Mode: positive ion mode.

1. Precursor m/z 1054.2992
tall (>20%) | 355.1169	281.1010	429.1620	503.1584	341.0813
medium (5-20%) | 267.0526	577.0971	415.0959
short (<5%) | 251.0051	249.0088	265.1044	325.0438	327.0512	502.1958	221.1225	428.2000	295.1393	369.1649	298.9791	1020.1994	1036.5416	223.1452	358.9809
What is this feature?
Reads as siloxane background ion. A better scan would help confirm this. Estimated probability 0.93. Eluted at 1516 s.

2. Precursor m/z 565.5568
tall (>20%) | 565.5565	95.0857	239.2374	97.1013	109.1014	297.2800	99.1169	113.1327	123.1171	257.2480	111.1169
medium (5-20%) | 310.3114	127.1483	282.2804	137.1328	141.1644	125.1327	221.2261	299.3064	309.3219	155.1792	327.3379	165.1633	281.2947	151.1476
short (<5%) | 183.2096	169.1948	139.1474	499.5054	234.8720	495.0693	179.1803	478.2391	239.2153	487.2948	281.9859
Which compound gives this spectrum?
Best ion formula, uncertain: C37H73O3+. This ion alone may not settle the call. Estimated probability 0.51. Eluted at 1517 s.
Peak formulas, by exact mass: m/z 95.0857 C7H11+; m/z 97.1013 C7H13+; m/z 99.1169 C7H15+; m/z 109.1014 C8H13+; m/z 111.1169 C8H15+; m/z 113.1327 C8H17+; m/z 123.1171 C9H15+; m/z 125.1327 C9H17+; m/z 127.1483 C9H19+; m/z 137.1328 C10H17+; m/z 139.1474 C10H19+; m/z 141.1644 C10H21+; m/z 151.1476 C11H19+; m/z 155.1792 C11H23+; m/z 165.1633 C12H21+; m/z 169.1948 C12H25+; m/z 221.2261 C16H29+; m/z 239.2374 C16H31O+; m/z 257.2480 C16H33O2+; m/z 297.2800 C19H37O2+; m/z 565.5565 C37H73O3+ (precursor)

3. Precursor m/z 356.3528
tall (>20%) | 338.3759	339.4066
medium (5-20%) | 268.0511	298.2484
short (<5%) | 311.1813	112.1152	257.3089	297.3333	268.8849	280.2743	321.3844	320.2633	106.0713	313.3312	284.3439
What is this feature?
Ion formula C22H46NO2+; adduct and structure open. Much of the strong signal is not assigned to this ion. Eluted at 1523 s.

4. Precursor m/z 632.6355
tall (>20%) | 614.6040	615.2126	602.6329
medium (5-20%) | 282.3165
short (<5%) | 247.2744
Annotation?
Best ion formula, uncertain: C42H82NO2+. A better scan would help confirm this. Eluted at 1527 s.

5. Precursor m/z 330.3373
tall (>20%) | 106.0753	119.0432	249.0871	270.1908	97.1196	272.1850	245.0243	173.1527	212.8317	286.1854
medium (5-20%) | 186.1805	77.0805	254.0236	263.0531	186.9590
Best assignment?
Best ion formula, uncertain: C20H44NO2+. Much of the strong signal is not assigned to this ion. Eluted at 1528 s.

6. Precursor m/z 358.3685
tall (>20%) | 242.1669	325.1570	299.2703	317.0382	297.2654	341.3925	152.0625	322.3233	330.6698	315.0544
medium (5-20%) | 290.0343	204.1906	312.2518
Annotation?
Best ion formula, uncertain: C22H48NO2+. Eluted at 1530 s.

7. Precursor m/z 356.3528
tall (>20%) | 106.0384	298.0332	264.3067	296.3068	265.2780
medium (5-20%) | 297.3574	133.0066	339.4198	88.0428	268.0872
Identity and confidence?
Ion formula C22H46NO2+; adduct and structure open. Eluted at 1531 s.

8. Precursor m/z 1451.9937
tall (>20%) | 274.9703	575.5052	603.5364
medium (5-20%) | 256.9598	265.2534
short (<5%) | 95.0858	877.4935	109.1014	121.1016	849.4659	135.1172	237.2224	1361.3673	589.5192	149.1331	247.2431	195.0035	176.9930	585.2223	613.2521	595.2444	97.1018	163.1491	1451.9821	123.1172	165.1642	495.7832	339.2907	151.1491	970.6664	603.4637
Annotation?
Ion C79H146NaO17P2+, likely [M+Na]+ of C79H146O17P2; structure open. Likely class: Glycerophospholipids. Estimated probability 0.79. Eluted at 1532 s.
Peak formulas, by exact mass: m/z 95.0858 C7H11+; m/z 256.9598 C3H8NaO8P2+; m/z 265.2534 C18H33O+; m/z 274.9703 C3H10NaO9P2+; m/z 1451.9821 C79H146NaO17P2+ (precursor)

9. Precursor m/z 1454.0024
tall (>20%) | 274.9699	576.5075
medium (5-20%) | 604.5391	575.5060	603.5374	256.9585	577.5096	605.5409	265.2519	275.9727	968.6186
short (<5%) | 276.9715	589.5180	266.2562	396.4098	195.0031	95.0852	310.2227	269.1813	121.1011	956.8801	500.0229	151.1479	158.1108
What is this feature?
A weak lead: CL 70:4, C79H146O17P2, [M+Na]+. The selected precursor is its M+2 isotope peak. Estimated probability 0.53. Eluted at 1534 s.

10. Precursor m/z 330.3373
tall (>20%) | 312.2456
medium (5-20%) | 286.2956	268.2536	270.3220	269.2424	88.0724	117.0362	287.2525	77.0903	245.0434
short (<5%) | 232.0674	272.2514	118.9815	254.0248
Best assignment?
Best ion formula, uncertain: C20H44NO2+. Much of the strong signal is not assigned to this ion. Eluted at 1536 s.

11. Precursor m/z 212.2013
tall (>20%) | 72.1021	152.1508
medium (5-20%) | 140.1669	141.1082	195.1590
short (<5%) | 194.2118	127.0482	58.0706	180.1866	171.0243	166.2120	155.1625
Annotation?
Best ion formula, uncertain: C13H26NO+. Much of the strong signal is not assigned to this ion. Eluted at 1537 s.

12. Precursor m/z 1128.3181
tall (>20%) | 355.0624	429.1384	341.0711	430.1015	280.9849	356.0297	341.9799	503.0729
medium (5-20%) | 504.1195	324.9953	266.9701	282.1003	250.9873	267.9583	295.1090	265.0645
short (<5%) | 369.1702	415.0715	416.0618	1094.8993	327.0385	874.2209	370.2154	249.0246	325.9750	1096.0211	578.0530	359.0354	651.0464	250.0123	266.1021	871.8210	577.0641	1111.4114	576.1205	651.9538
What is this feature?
Reads as siloxane background ion. A better scan would help confirm this. Estimated probability 0.93. Eluted at 1538 s.

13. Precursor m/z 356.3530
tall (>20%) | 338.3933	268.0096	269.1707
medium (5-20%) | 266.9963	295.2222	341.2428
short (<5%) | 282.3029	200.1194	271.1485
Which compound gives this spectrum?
Ion formula C22H46NO2+; adduct and structure open. Much of the strong signal is not assigned to this ion. Eluted at 1540 s.

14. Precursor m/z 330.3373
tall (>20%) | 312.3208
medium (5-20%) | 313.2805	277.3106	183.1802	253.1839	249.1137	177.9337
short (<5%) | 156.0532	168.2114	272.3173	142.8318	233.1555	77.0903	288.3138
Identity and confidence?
Best ion formula, uncertain: C20H44NO2+. Much of the strong signal is not assigned to this ion. Eluted at 1546 s.

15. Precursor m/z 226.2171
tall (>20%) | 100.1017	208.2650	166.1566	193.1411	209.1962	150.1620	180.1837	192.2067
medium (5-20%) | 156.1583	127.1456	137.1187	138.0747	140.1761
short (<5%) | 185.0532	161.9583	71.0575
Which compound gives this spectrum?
Best ion formula, uncertain: C14H28NO+. A better scan would help confirm this. Much of the strong signal is not assigned to this ion. Eluted at 1548 s.

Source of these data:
Source: Homo sapiens
Instrument: LTQ Orbitrap Velos
Time: 48 h
Strain: HEK293T
Material: cells
Treatment: viral protein orf8 plasmid
Dataset: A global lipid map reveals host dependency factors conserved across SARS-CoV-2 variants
